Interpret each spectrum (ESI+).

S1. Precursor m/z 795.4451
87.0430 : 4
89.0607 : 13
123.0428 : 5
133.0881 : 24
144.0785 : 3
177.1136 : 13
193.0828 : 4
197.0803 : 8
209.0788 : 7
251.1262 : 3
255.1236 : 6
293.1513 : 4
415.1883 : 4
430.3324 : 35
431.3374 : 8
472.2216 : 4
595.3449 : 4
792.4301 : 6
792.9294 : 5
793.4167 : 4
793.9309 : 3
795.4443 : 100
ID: Fragments with one fitting formula: 89.0607 C4H9O2+, 87.0430 C4H7O2+. Formula: undetermined. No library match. Retention 285 s.

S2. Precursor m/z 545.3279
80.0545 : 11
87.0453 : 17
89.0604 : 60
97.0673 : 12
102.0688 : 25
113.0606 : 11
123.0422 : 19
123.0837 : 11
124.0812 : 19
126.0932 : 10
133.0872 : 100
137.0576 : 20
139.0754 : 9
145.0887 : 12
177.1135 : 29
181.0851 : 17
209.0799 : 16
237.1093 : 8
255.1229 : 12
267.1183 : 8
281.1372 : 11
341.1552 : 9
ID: Fragments with one fitting formula: 126.0932 C7H12NO+, 89.0604 C4H9O2+, 87.0453 C4H7O2+. Formula: undetermined. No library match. Retention 287 s.

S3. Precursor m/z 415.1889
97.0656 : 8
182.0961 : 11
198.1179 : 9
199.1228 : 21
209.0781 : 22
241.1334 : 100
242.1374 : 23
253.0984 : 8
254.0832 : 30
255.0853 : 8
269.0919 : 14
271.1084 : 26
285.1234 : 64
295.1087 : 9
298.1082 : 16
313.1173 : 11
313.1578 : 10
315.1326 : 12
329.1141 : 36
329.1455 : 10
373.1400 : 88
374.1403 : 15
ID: Neutral losses: C3H6 to 373.1400. Tentative formulas, best first: C22H27N2O6+ (93% of fragment height). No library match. Retention 293 s.

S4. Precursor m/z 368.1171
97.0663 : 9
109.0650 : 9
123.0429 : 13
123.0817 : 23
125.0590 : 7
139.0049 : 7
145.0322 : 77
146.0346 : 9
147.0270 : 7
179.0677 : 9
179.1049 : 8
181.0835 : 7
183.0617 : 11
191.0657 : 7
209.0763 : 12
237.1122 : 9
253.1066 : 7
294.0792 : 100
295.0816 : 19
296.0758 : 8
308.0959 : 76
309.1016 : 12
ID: Neutral losses: C2H4O2 to 308.0959. Fragments with one fitting formula: 97.0663 C6H9O+. Formula: undetermined. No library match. Retention 298 s.

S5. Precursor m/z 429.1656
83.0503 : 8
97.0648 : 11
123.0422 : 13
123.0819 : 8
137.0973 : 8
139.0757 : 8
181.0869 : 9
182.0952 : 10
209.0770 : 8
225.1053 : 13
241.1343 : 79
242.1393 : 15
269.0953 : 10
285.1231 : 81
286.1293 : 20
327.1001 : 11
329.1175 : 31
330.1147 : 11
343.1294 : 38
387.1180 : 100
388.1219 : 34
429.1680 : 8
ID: Neutral losses: C3H6 to 387.1180. Tentative formulas, best first: C22H25N2O7+ (90% of fragment height). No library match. Retention 300 s.

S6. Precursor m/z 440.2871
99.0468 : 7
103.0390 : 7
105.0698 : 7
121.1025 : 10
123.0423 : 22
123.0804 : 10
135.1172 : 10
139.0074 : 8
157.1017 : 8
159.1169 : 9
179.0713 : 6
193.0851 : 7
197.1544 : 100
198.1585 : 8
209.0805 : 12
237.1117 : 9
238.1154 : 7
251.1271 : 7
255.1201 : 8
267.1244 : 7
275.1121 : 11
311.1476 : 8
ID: Fragments with one fitting formula: 157.1017 C12H13+, 103.0390 C4H7O3+. Formula: undetermined. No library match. Retention 333 s.

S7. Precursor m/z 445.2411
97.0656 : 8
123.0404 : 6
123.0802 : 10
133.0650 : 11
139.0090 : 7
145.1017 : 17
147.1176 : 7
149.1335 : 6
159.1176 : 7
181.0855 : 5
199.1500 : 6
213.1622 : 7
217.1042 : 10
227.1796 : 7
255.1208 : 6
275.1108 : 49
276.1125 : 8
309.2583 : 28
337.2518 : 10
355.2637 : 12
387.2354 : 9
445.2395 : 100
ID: Fragments with one fitting formula: 159.1176 C12H15+, 149.1335 C11H17+, 147.1176 C11H15+. Formula: undetermined. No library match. Retention 335 s.

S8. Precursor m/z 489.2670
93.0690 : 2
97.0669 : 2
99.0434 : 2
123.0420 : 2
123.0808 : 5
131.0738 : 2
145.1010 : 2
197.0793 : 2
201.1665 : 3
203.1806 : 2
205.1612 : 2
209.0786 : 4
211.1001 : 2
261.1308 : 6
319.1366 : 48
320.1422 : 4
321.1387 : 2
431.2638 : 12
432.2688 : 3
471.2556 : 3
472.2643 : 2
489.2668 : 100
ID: Ion C22H42NaO10+, likely [M+Na]+ of C22H42O10; structure open. Retention 336 s.
Annotated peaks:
489.2668 C22H42NaO10+ precursor
471.2556 C22H40NaO9+ loss of H2O
319.1366 C12H24NaO8+
205.1612 C14H21O+
201.1665 C15H21+
145.1010 C11H13+

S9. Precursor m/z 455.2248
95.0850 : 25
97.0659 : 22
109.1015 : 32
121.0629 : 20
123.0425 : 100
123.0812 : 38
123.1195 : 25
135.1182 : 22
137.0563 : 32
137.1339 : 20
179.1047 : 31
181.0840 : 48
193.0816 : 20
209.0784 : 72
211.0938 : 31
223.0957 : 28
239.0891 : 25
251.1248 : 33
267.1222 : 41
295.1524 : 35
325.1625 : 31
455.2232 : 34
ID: Fragments with one fitting formula: 137.1339 C10H17+, 135.1182 C10H15+. Formula: undetermined. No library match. Retention 574 s.

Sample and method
Study organism: Homo sapiens
Mass spectrometer: maXis
Run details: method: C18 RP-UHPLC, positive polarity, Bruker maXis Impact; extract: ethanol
Project: CIAO C18-LC-MS/MS Positive Polarity
Repository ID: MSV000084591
